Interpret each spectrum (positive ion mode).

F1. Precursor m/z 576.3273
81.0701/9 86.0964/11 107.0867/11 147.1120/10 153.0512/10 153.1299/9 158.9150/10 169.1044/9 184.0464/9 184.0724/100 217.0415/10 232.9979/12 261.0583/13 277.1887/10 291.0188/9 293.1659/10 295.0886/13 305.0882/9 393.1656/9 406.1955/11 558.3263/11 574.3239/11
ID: Best ion formula, uncertain: C28H51NO9P+. (p = 0.57). RT = 316 s

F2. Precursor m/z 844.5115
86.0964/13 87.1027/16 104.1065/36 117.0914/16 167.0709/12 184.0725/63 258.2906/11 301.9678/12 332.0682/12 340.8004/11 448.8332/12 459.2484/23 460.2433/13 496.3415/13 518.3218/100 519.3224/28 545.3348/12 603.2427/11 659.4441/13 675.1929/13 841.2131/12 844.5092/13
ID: By mass alone: 117.0914 C6H13O2+, 104.1065 C5H14NO+, 86.0964 C5H12N+. Commonly read as 104.1065 (choline), though other structures fit. No formula scored well. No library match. RT = 411 s

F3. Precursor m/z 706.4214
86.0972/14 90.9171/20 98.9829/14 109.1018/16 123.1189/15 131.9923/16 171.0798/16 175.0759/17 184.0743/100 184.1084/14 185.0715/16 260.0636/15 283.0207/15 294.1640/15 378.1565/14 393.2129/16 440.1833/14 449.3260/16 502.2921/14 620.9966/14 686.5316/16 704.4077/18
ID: By mass alone: 109.1018 C8H13+, 86.0972 C5H12N+. No formula scored well. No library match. RT = 415 s

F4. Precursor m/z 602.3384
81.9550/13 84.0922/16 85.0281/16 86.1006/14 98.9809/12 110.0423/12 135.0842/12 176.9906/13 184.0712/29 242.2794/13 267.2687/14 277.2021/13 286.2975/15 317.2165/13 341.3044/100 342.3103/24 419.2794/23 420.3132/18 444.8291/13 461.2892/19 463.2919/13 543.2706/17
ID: By mass alone: 85.0281 C4H5O2+. No formula scored well. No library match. RT = 429 s

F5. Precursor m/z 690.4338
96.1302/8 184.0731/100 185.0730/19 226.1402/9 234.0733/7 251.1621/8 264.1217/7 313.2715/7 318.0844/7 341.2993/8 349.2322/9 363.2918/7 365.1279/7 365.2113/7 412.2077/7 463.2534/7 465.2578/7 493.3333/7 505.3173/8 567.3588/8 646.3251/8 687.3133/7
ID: A weak lead: PS 29:2, C35H64NO10P, [M+H]+. (p = 0.57). RT = 441 s

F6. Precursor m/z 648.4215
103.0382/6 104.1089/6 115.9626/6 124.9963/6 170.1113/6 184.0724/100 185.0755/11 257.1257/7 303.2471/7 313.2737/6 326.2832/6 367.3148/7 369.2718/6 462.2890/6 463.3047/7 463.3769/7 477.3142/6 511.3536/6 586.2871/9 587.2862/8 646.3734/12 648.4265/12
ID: Best ion formula, uncertain: C33H63NO9P+. Likely class: Glycerophospholipids. (p = 0.74). RT = 448 s

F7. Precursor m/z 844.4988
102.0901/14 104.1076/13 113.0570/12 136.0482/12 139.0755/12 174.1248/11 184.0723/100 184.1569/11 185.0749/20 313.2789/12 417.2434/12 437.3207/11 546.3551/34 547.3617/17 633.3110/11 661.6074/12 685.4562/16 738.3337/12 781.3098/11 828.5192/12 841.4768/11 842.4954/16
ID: By mass alone: 104.1076 C5H14NO+. No formula scored well. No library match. RT = 451 s

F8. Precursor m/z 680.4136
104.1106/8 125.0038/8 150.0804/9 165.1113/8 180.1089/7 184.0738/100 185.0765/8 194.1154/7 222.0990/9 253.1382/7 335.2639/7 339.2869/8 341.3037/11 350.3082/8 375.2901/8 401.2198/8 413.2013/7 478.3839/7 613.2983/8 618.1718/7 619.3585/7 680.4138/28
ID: Best ion formula, uncertain: C33H63NO11P+. (p = 0.66). RT = 461 s

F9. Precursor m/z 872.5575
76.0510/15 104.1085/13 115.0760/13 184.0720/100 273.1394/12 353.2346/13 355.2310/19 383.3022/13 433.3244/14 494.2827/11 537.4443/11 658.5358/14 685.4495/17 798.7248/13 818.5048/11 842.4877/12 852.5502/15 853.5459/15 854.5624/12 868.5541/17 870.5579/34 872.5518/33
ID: Best ion formula, uncertain: C46H83NO12P+. A better scan would help confirm this. (p = 0.72). RT = 494 s

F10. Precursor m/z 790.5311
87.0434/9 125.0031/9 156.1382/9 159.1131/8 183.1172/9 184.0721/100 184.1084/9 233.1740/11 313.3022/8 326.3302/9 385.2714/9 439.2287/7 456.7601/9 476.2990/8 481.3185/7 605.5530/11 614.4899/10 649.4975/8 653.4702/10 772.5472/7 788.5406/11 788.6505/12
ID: By mass alone: 87.0434 C4H7O2+. No formula scored well. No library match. RT = 501 s

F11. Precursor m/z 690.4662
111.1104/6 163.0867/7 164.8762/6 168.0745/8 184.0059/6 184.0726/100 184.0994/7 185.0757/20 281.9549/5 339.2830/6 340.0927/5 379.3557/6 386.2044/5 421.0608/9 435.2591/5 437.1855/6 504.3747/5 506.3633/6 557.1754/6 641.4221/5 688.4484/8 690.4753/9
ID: A weak lead: PS 30:0, C36H70NO10P, [M+H-H2O]+. A better scan would help confirm this. (p = 0.68). RT = 506 s

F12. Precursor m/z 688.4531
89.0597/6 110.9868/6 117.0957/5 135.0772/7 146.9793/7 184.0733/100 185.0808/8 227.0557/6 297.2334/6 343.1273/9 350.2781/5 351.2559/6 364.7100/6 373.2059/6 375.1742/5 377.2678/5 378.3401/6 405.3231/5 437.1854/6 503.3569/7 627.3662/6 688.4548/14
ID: Likely the lipid PS 30:1 (C36H68NO10P, [M+H-H2O]+). (p = 0.74). RT = 507 s

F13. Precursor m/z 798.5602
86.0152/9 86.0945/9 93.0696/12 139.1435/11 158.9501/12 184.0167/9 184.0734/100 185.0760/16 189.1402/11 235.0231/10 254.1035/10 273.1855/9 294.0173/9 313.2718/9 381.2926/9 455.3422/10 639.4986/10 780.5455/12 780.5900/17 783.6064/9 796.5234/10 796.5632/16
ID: A weak lead: PC 36:4;O, C44H80NO9P, [M+H]+. (p = 0.57). RT = 559 s

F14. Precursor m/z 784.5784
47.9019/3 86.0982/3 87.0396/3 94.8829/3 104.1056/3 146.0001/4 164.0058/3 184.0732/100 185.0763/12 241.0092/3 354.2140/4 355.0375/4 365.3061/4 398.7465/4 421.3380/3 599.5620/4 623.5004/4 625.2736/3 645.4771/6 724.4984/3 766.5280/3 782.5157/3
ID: A weak lead: PC 36:3, C44H82NO8P, [M+H]+. A better scan would help confirm this. (p = 0.58). RT = 562 s

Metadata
Source: Mus musculus
MS platform: maXis
Health: healthy
Extract: ethanol-water (9:1)
Method: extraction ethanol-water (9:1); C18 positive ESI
Genotype: specific pathogen free
Sex: female
Study: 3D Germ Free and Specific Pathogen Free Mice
